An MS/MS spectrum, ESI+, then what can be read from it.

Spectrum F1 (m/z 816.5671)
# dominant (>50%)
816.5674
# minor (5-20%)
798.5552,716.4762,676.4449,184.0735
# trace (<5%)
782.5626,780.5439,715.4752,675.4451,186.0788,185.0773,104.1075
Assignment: Neutral losses: H2O to 798.5552. By mass alone: 104.1075 C5H14NO+. No confident formula. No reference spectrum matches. Observed at 811 s.

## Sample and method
Acquired on: Q Exactive
This injection: material: lipid standard mix; run type: standard
Study: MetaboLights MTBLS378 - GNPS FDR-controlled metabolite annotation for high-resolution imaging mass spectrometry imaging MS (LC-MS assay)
Keywords: GNPS Metabolomics MetaboLights
Accession: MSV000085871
